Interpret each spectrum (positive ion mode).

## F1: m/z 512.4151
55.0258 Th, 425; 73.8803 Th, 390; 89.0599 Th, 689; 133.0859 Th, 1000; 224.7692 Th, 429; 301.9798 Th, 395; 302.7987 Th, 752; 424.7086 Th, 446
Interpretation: Best ion formula, uncertain: C26H58NO8+. Much of the strong signal is not assigned to this ion. Eluted at 513 s. Energy setting: 30.

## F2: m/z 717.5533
62.0940 Th, 54; 86.0969 Th, 50 <C5H12N+>; 184.0731 Th, 1000 <C5H15NO4P+>; 228.2026 Th, 52; 233.9684 Th, 46; 251.0192 Th, 50; 302.7942 Th, 141; 320.9561 Th, 46; 530.6516 Th, 49; 620.0920 Th, 49
Interpretation: Ion C39H78N2O7P+, likely [M+H]+ of C39H77N2O7P; structure open. Estimated probability 0.74. Eluted at 519 s. Energy setting: 30.

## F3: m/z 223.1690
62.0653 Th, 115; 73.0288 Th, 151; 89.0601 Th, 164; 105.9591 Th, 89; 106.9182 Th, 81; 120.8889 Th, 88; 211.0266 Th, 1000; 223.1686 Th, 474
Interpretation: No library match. No confident formula. Eluted at 515 s. Energy setting: 30.

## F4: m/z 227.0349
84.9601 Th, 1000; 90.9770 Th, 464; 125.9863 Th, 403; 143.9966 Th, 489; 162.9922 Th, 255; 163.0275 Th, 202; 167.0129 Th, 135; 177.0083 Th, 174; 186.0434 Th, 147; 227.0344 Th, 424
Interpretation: Reads as inorganic or metal-containing ion. Estimated probability 0.80. The spectrum may be mixed. Eluted at 518 s. Energy setting: 30.

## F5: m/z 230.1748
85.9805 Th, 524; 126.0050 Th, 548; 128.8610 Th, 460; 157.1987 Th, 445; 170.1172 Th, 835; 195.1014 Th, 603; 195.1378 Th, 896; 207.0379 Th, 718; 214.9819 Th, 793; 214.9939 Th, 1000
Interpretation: Best ion formula, uncertain: C12H24NO3+. Much of the strong signal is not assigned to this ion. The spectrum may be mixed. Eluted at 522 s. Energy setting: 30.

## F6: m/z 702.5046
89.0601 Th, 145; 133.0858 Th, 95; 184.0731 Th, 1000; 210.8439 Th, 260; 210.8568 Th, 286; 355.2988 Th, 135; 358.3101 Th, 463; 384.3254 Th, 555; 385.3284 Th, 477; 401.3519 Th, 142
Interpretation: Best ion formula, uncertain: C38H73NO8P+. A better scan would help confirm this. The spectrum may be mixed. Eluted at 519 s. Energy setting: 30.

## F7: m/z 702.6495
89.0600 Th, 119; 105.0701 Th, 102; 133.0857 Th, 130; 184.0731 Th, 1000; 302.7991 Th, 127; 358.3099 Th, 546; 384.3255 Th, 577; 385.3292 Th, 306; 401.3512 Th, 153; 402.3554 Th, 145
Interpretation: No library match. No confident formula. The spectrum may be mixed. Eluted at 516 s. Energy setting: 30.

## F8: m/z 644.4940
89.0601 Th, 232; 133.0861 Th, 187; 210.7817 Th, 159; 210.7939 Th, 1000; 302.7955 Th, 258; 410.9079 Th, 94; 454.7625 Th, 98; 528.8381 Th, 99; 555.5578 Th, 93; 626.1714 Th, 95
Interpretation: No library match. No confident formula. Eluted at 521 s. Energy setting: 30.

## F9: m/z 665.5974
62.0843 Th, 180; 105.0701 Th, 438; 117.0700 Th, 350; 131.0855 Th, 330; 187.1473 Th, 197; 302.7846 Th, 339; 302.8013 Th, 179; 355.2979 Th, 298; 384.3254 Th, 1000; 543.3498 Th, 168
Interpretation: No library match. No confident formula. Eluted at 521 s. Energy setting: 30.

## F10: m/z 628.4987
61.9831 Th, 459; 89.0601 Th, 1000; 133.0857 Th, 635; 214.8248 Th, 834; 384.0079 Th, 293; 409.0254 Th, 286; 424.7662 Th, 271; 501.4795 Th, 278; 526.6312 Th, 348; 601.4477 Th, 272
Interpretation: Ion C32H70NO10+, likely [M+NH4]+ of C32H66O10; structure open. Much of the strong signal is not assigned to this ion. Eluted at 520 s. Energy setting: 30.

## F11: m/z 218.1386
62.0116 Th, 266; 62.0133 Th, 266; 99.9012 Th, 275; 106.0862 Th, 251 <C4H12NO2+>; 151.0750 Th, 1000 <C9H11O2+ (CH9NO2 lost)>; 183.1012 Th, 348 <C10H15O3+ (H2O + NH3 lost)>; 206.0322 Th, 250
Interpretation: Best ion formula, uncertain: C10H20NO4+. Estimated probability 0.62. The spectrum may be mixed. Eluted at 520 s. Energy setting: 30.

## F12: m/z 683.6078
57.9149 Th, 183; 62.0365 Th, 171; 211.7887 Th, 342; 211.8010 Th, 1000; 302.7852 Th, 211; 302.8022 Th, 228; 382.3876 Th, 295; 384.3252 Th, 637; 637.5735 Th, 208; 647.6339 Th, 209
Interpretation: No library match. No confident formula. Neutral losses: HCl to 647.6339. Eluted at 515 s. Energy setting: 30.

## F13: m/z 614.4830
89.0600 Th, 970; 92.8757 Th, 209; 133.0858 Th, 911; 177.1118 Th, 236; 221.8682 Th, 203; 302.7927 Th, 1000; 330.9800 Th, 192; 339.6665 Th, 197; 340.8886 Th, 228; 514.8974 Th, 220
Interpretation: Best ion formula, uncertain: C31H68NO10+. Much of the strong signal is not assigned to this ion. Eluted at 516 s. Energy setting: 30.

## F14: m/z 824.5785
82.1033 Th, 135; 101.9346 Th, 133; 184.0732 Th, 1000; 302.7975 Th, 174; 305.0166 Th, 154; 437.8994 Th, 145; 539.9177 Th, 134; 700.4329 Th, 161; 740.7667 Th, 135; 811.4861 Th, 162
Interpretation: Tentatively the lipid PC 38:5;O (C46H82NO9P, [M+H]+). Eluted at 513 s. Energy setting: 30.

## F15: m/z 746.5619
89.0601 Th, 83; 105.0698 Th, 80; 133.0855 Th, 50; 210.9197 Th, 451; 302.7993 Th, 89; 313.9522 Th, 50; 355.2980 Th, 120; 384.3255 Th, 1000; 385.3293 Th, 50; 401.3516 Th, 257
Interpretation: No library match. No confident formula. The spectrum may be mixed. Eluted at 513 s. Energy setting: 30.

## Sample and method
Acquired on: Thermo Q Exactive HF-X Orbitrap
Run details: run type: pooled QC; method: data-dependent MS2, positive mode; material: Hep3B Cells; chromatography: Reversed phase; Thermo Accucore C30 (150 x 2.1mm,2.6um)
Project: Hep3B PNPLA3 wild type and PNPLA3(I148M) lipidomics
Accession: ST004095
